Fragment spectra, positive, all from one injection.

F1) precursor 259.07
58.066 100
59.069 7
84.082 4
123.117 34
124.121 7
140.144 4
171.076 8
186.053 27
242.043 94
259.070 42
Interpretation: By mass alone: 171.076 C7H11N2O3+. Observed at 7.9 min.

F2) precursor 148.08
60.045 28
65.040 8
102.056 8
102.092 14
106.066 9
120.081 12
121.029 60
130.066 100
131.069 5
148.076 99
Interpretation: By mass alone: 102.092 C5H12NO+. Observed at 8.0 min.

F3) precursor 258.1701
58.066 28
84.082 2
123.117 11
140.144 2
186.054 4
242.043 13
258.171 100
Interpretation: By mass alone: 140.144 C9H18N+, 123.117 C9H15+, 84.082 C5H10N+. Observed at 8.0 min.

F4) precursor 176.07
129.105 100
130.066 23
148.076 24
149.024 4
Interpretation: By mass alone: 130.066 C9H8N+. Observed at 8.0 min.

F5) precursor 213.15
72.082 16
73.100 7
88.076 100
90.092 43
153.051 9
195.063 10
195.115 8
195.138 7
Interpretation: By mass alone: 90.092 C4H12NO+. Observed at 8.0 min.

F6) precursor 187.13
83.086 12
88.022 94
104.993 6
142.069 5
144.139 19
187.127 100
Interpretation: No confident match or formula. Observed at 8.0 min.

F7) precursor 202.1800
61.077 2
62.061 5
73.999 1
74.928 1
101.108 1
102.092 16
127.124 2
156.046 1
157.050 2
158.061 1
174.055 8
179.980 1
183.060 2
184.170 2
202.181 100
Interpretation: By mass alone: 127.124 C7H15N2+, 102.092 C5H12NO+. Observed at 8.0 min.

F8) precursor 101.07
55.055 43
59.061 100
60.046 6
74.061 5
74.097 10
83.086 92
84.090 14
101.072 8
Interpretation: Unassigned. Observed at 8.1 min.

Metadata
Organism or sample type: Burkholderia_sp
Instrument: Q Exactive
Preparation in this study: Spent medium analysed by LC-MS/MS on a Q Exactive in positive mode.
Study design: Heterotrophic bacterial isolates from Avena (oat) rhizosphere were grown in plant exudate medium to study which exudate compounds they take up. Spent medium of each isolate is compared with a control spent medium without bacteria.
Material: spent medium
Strain: URHA0054
Method: Q Exactive, positive mode, LC-MS/MS
Treatment: bacterial isolate incubation in plant exudates
Data set: Avena isolates exudates uptake
